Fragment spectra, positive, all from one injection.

{"Id": "F1", "ParentMz": 347.1512, "Charge": "1+", "data": [[99.045, 15, "C5H7O2+"], [123.081, 18, "C8H11O+"], [137.060, 16, "C8H9O2+"], [157.102, 15, "C12H13+"], [185.097, 15, "C13H13O+"], [213.091, 19, "C14H13O2+"], [213.128, 17, "C15H17O+"], [215.107, 17, "C14H15O2+"], [227.107, 27, "C15H15O2+"], [241.122, 34, "C16H17O2+"], [255.138, 21, "C17H19O2+"], [269.119, 20, "C17H17O3+"], [283.134, 28, "C18H19O3+"], [287.130, 17, "C17H19O4+"], [301.145, 33, "C18H21O4+"], [311.129, 15, "C19H19O4+"], [315.100, 20], [315.127, 21], [329.107, 26], [329.140, 34, "C19H21O5+"], [329.176, 26], [347.150, 100, "C19H23O6+ precursor"]]}
Call: C19H23O6+; most likely C19H22O6 as [M+H]+. No structure assigned. This scan alone may not settle the call. Elutes at 220 s.

{"Id": "F2", "ParentMz": 381.1558, "Charge": "1+", "data": [[135.081, 38, "C9H11O+"], [173.096, 35], [177.091, 37, "C11H13O2+"], [187.112, 36, "C13H15O+"], [189.091, 40], [215.107, 54, "C14H15O2+"], [229.122, 44, "C15H17O2+"], [243.101, 46], [243.138, 35, "C16H19O2+"], [257.117, 55, "C16H17O3+"], [261.113, 37, "C15H17O4+"], [271.134, 39, "C17H19O3+"], [285.113, 42, "C17H17O4+"], [285.149, 38, "C18H21O3+"], [303.124, 62, "C17H19O5+"], [317.140, 41, "C18H21O5+"], [321.135, 42, "C17H21O6+"], [331.119, 45, "C18H19O6+"], [349.134, 42], [363.144, 65, "C19H23O7+"], [363.188, 35], [381.154, 100, "C19H25O8+ precursor"]]}
Call: C19H25O8+; most likely C19H24O8 as [M+H]+. No structure assigned. Elutes at 225 s.

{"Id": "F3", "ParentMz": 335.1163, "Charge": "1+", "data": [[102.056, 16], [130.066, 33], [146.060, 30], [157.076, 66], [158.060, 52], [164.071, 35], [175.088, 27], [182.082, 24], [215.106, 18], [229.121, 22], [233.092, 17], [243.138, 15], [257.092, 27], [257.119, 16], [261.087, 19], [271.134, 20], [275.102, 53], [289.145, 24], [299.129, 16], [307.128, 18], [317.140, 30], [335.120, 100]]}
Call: Low-mass fragments fit 157.076 C10H9N2+, 130.066 C9H8N+, 102.056 C4H8NO2+. Elutes at 219 s.

{"Id": "F4", "ParentMz": 309.2274, "Charge": "1+", "data": [[99.081, 6, "C6H11O+"], [115.076, 8, "C6H11O2+"], [117.091, 100, "C6H13O2+"], [161.096, 10, "C11H13O+"], [175.076, 7], [175.112, 6], [175.133, 20, "C9H19O3+"], [185.097, 7], [189.091, 12], [203.107, 12], [217.086, 8], [217.123, 8], [231.101, 13], [245.117, 10], [249.034, 11], [249.112, 11], [259.098, 7], [263.128, 8], [277.110, 7], [291.124, 15], [291.160, 7], [309.228, 7, "C15H33O6+ precursor"]]}
Call: [M+H]+ of C15H32O6; a weak lead is PPG (5), CC(O)COC(C)COC(C)COC(C)COC(C)CO or something close to it. Elutes at 221 s.

{"Id": "F5", "ParentMz": 724.4686, "Charge": "1+", "data": [[81.071, 6, "C6H9+"], [87.045, 18, "C4H7O2+"], [89.060, 100, "C4H9O2+"], [99.081, 16, "C6H11O+"], [103.076, 2], [113.097, 4], [131.070, 5, "C6H11O3+"], [133.086, 77, "C6H13O3+"], [143.107, 9, "C8H15O2+"], [175.097, 2], [177.112, 19, "C8H17O4+"], [187.133, 5, "C10H19O3+"], [195.123, 3], [221.139, 2], [231.160, 4, "C12H23O4+"], [239.149, 3], [283.175, 2], [707.448, 3]]}
Call: Best ion formula, uncertain: C32H70NO16+. Elutes at 221 s.
Structure candidates for C32H66O16 [M+NH4]+, most likely first: OCCOCCOCCOCCOCCOCCOCCOCCCCOCCOCCOCCOCCOCCOCCOCCO (in silico) (11%) | CCOCCOCCOCCOCCOCCOCCOCCOCCOCCOCCOCCOCCOCCOCCOCCO (4%) | something else (85%)

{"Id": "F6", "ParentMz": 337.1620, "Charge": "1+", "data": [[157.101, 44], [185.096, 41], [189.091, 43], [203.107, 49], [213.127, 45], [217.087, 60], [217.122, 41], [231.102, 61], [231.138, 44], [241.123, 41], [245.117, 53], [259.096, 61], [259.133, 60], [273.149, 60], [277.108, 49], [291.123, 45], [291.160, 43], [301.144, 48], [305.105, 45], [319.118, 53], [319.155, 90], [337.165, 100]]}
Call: Reads as calcium adduct ion (CaC18H30OCl+). Elutes at 225 s.

{"Id": "F7", "ParentMz": 393.1556, "Charge": "1+", "data": [[107.086, 19, "C8H11+"], [119.086, 16, "C9H11+"], [137.060, 24, "C8H9O2+"], [167.071, 21, "C9H11O3+"], [173.096, 17, "C12H13O+"], [177.091, 86, "C11H13O2+"], [193.086, 41, "C11H13O3+"], [201.090, 18], [227.107, 23, "C15H15O2+"], [241.123, 22, "C16H17O2+"], [255.139, 17, "C17H19O2+"], [269.118, 19, "C17H17O3+"], [287.128, 21, "C17H19O4+"], [311.165, 17], [315.124, 27, "C18H19O5+"], [329.139, 23, "C19H21O5+"], [347.151, 19, "C19H23O6+"], [357.171, 22], [361.135, 30], [375.142, 30], [375.188, 26], [393.154, 100, "C20H25O8+ precursor"]]}
Call: Best ion formula, uncertain: C20H25O8+. Elutes at 220 s.

{"Id": "F8", "ParentMz": 251.1288, "Charge": "1+", "data": [[145.101, 11, "C11H13+"], [163.112, 2], [173.096, 100, "C12H13O+"], [175.112, 3], [201.091, 11, "C13H13O2+"], [205.123, 3], [233.117, 5, "C14H17O3+"], [251.128, 3, "C14H19O4+ precursor"]]}
Call: C14H19O4+; most likely C14H18O4 as [M+H]+. No structure assigned. Elutes at 221 s.
Structure candidates for C14H18O4 [M+H]+, most likely first: COC(=O)C1=CC2CC(C)(C)CC23C(=O)OCC13 (10%) | Flammulinolide C, CC1CC2CC(C)(C)C(=O)C2(O)C2=C1COC2=O (4%) | something else (86%)

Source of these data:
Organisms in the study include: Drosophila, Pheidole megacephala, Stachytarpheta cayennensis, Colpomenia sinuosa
Acquired on: Q Exactive
Latitude and longitude as deposited: 21.63 N, 158.05 W
Extract: methanol (100%)
Material: seawater dissolved organic matter
Method: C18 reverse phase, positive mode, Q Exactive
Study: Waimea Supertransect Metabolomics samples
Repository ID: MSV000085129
